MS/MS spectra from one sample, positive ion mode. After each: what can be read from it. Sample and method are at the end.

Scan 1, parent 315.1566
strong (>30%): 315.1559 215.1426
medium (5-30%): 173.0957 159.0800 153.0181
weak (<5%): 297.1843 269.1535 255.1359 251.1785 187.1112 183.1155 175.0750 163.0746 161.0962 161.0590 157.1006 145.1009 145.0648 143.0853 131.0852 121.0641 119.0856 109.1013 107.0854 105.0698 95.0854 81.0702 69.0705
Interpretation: Fragments with one fitting formula: 143.0853 C11H11+, 131.0852 C10H11+, 119.0856 C9H11+, 109.1013 C8H13+, 107.0854 C8H11+, 105.0698 C8H9+, 95.0854 C7H11+. tR 3.0 min.

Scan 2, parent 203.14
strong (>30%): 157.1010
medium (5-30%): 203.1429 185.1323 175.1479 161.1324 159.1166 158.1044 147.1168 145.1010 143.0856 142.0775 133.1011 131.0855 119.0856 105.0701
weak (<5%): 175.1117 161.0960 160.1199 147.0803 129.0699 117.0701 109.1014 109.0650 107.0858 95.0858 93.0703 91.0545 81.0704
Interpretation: Fragments with one fitting formula: 161.1324 C12H17+, 157.1010 C12H13+, 147.1168 C11H15+, 143.0856 C11H11+, 131.0855 C10H11+. tR 3.0 min.

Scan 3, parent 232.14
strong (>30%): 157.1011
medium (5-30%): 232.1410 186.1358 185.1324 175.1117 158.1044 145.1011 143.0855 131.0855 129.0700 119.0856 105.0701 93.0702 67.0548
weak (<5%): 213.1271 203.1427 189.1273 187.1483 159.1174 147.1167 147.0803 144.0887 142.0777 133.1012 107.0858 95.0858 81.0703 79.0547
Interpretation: No annotation. tR 3.0 min.

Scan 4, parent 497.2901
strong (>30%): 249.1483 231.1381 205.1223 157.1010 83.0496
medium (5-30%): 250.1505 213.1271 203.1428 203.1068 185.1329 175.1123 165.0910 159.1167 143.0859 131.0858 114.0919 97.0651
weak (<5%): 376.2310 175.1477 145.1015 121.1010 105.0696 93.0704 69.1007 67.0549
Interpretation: Possibly a dimer of the ion at 249.1483. Fragments with one fitting formula: 157.1010 C12H13+, 143.0859 C11H11+, 131.0858 C10H11+, 114.0919 C6H12NO+, 97.0651 C6H9O+, 83.0496 C5H7O+. tR 3.0 min.

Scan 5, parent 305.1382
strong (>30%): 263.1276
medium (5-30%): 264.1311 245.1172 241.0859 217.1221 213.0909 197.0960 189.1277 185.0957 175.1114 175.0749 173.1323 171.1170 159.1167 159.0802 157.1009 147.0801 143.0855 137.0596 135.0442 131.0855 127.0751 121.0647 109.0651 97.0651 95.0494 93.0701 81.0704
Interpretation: Fragments with one fitting formula: 173.1323 C13H17+, 171.1170 C13H15+, 157.1009 C12H13+, 143.0855 C11H11+, 131.0855 C10H11+, 127.0751 C7H11O2+, 121.0647 C8H9O+, 109.0651 C7H9O+, 97.0651 C6H9O+, 95.0494 C6H7O+, 93.0701 C7H9+, 81.0704 C6H9+. tR 3.1 min.

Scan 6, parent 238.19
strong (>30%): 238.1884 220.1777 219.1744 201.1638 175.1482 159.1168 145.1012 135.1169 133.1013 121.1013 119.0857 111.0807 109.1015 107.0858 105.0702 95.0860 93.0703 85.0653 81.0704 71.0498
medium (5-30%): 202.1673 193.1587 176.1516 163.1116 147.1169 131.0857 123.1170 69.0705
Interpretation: Fragments with one fitting formula: 163.1116 C11H15O+, 147.1169 C11H15+, 135.1169 C10H15+, 123.1170 C9H15+, 119.0857 C9H11+, 111.0807 C7H11O+, 109.1015 C8H13+, 107.0858 C8H11+, 105.0702 C8H9+, 95.0860 C7H11+, 93.0703 C7H9+, 85.0653 C5H9O+, 81.0704 C6H9+, 71.0498 C4H7O+, 69.0705 C5H9+. tR 3.1 min.

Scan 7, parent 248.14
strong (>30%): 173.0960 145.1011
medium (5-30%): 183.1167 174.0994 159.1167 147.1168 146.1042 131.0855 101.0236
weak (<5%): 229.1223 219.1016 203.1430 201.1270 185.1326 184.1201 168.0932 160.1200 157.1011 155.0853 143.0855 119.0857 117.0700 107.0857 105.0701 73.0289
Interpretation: Fragments with one fitting formula: 147.1168 C11H15+, 131.0855 C10H11+. tR 3.3 min.

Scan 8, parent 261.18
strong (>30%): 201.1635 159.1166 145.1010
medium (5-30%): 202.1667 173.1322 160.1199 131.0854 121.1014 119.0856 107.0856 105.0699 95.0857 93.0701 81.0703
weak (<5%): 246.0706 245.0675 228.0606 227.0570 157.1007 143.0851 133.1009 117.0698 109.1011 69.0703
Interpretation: Fragments with one fitting formula: 95.0857 C7H11+, 81.0703 C6H9+. tR 3.3 min.

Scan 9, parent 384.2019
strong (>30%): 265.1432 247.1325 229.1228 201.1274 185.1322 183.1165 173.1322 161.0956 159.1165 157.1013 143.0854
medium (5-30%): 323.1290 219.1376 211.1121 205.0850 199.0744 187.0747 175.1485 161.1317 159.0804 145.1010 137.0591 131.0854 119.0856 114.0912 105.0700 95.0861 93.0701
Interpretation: Fragments with one fitting formula: 173.1322 C13H17+, 157.1013 C12H13+, 143.0854 C11H11+, 131.0854 C10H11+, 119.0856 C9H11+, 114.0912 C6H12NO+, 105.0700 C8H9+, 95.0861 C7H11+, 93.0701 C7H9+. tR 3.4 min.

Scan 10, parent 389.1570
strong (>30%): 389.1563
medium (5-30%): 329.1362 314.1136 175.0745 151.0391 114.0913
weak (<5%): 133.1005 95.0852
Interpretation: Fragments with one fitting formula: 114.0913 C6H12NO+, 95.0852 C7H11+. tR 3.4 min.

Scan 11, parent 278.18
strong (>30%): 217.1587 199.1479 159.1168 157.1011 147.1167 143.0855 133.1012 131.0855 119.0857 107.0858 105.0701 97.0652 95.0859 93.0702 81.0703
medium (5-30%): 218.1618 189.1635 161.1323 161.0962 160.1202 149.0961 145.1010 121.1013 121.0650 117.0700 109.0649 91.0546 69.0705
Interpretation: Fragments with one fitting formula: 69.0705 C5H9+. tR 3.5 min.

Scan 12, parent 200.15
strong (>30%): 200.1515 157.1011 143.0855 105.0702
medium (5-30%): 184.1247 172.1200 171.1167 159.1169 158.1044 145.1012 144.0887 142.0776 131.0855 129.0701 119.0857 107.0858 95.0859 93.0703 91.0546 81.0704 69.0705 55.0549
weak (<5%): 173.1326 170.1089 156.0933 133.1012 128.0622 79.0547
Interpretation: Unknown. tR 3.5 min.

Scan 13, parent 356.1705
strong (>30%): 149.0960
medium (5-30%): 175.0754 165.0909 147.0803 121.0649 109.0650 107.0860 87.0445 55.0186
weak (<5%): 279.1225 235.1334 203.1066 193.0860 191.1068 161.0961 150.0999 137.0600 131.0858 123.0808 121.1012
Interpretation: Fragments with one fitting formula: 149.0960 C10H13O+, 121.0649 C8H9O+, 109.0650 C7H9O+, 107.0860 C8H11+, 87.0445 C4H7O2+. tR 3.5 min.

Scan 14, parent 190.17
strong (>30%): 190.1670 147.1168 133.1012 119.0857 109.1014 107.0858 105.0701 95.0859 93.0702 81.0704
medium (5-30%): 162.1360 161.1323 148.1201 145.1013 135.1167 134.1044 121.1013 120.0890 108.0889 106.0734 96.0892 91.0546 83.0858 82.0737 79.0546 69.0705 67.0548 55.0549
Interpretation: Fragments with one fitting formula: 161.1323 C12H17+, 147.1168 C11H15+, 135.1167 C10H15+, 119.0857 C9H11+. tR 3.5 min.

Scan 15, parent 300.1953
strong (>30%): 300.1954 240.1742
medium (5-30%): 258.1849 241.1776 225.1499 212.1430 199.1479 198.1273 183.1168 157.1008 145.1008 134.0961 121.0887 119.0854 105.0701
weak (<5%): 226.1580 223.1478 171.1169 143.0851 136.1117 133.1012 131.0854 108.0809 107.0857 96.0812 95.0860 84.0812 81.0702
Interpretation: Fragments with one fitting formula: 157.1008 C12H13+, 143.0851 C11H11+, 136.1117 C9H14N+, 134.0961 C9H12N+, 131.0854 C10H11+, 119.0854 C9H11+, 108.0809 C7H10N+, 107.0857 C8H11+, 105.0701 C8H9+, 96.0812 C6H10N+, 84.0812 C5H10N+, 81.0702 C6H9+. tR 3.6 min.

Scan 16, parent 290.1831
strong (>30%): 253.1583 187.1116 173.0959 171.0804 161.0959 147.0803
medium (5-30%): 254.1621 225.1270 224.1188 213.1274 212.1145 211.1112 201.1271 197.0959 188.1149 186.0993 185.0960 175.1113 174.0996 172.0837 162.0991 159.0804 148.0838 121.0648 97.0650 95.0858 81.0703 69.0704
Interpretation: Ion C18H25O3+, likely [M+H]+ of C18H24O3; structure open. What was isolated is the M+1 isotope of that ion. tR 3.6 min.

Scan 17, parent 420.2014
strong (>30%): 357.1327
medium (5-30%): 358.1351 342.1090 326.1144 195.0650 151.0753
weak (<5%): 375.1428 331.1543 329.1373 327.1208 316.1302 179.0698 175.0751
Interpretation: Not annotated. tR 3.7 min.

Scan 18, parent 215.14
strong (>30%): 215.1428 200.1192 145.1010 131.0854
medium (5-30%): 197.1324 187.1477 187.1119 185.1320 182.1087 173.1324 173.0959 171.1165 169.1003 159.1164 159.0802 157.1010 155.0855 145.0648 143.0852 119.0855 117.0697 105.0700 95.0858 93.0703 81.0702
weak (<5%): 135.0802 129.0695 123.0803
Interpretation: Fragments with one fitting formula: 173.1324 C13H17+, 171.1165 C13H15+, 157.1010 C12H13+, 155.0855 C12H11+, 143.0852 C11H11+, 135.0802 C9H11O+, 123.0803 C8H11O+, 119.0855 C9H11+, 105.0700 C8H9+, 95.0858 C7H11+, 93.0703 C7H9+, 81.0702 C6H9+. tR 3.8 min.

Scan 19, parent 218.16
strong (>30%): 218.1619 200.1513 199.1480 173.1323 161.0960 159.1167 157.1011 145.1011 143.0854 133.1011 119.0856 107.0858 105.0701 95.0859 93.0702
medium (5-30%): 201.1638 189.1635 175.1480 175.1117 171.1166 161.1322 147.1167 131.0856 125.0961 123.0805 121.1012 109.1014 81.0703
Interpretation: No confident match or formula. tR 3.9 min.

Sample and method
Sample origin: Euphorbiaceae
Instrument: Q-Exactive Plus
Preparation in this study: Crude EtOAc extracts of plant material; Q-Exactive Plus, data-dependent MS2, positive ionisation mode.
Method: Q-Exactive Plus, ddMS2, positive mode
Extract: ethyl acetate
Setting: New Caledonia
Material: plant crude extract
Study: New Caledonian Euphorbiaceae part1
